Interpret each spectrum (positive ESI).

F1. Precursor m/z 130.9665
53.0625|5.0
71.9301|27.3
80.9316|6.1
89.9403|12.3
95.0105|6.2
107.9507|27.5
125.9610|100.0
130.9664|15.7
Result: Likely inorganic or metal-containing ion. Retention time: 13.8 min.

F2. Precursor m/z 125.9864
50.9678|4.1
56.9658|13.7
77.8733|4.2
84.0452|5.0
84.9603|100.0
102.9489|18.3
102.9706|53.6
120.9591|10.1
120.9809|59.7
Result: Likely inorganic or metal-containing ion. Retention time: 14.0 min.

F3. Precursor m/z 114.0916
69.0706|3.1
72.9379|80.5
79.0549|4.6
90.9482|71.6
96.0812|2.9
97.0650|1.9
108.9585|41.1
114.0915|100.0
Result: Tentative composition C6H12NO+. Some main peaks are unassigned, so the spectrum may be mixed. Retention time: 13.8 min.

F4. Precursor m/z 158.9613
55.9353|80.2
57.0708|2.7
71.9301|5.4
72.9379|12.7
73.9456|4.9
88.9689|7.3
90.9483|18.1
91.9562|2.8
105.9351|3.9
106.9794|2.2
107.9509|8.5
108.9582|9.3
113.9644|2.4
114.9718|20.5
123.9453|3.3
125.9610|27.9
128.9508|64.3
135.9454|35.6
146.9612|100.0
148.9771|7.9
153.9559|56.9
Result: Likely inorganic or metal-containing ion. Retention time: 13.9 min.

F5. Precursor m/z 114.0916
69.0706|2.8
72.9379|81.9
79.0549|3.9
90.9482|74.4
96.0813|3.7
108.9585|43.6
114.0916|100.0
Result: Assigned ions: 96.0813 C6H10N+, 79.0549 C6H7+. Tentative composition C6H12NO+. Some main peaks are unassigned, so the spectrum may be mixed. Retention time: 14.0 min.

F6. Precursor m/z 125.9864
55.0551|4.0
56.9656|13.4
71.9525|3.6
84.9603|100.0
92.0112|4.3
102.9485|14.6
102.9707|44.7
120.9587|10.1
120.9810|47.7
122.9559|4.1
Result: Likely inorganic or metal-containing ion. Retention time: 13.8 min.

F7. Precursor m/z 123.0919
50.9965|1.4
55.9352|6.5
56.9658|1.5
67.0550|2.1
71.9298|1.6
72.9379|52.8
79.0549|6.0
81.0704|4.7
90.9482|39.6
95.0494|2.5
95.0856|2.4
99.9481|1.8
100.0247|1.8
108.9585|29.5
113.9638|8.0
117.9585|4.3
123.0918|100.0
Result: Tentative composition C7H11N2+. The call may need more than this one scan. Some main peaks are unassigned, so the spectrum may be mixed. Retention time: 13.8 min.

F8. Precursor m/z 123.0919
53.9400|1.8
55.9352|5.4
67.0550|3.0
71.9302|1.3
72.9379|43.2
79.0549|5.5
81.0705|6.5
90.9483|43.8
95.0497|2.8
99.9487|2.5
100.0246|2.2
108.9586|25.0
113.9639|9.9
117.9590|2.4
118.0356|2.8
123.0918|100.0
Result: Tentative composition C7H11N2+. The call may need more than this one scan. Some main peaks are unassigned, so the spectrum may be mixed. Retention time: 13.9 min.

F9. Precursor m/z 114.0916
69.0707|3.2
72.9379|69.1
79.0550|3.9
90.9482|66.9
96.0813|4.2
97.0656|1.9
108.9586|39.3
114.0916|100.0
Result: Assigned ions: 96.0813 C6H10N+, 79.0550 C6H7+, 69.0707 C5H9+. Tentative composition C6H12NO+. Some main peaks are unassigned, so the spectrum may be mixed. Retention time: 13.6 min.

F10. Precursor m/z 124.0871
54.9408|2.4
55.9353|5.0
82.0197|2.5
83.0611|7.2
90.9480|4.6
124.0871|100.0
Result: Tentative composition C6H10N3+. This scan alone may not settle the call. Retention time: 13.7 min.

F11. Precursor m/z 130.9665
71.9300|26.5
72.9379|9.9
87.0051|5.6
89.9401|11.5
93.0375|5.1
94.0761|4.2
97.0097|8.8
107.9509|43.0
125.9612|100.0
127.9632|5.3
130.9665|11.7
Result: Likely inorganic or metal-containing ion. Retention time: 14.0 min.

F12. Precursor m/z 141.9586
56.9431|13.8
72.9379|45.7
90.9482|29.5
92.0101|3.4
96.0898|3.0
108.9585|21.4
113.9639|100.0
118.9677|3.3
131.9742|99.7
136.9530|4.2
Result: Likely inorganic or metal-containing ion. Retention time: 13.9 min.

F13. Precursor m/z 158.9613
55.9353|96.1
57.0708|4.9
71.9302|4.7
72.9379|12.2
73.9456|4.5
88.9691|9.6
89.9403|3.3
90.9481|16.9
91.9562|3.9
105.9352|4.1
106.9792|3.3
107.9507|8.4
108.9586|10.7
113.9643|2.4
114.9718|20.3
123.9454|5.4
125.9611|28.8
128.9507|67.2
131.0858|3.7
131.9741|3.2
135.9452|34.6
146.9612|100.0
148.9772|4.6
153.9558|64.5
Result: Likely inorganic or metal-containing ion. Retention time: 13.7 min.

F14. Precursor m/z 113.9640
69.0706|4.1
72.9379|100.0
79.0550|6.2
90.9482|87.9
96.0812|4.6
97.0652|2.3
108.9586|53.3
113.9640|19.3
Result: Reads as iron adduct ion (FeC2H4NO+). Retention time: 13.8 min.

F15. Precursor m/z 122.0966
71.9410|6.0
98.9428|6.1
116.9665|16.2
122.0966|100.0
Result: Tentative composition C8H12N+. This scan alone may not settle the call. Retention time: 13.8 min.

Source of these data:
Instrument: Q Exactive
Method: iterative inclusion list acquisition
Material: sewage sludge
Title: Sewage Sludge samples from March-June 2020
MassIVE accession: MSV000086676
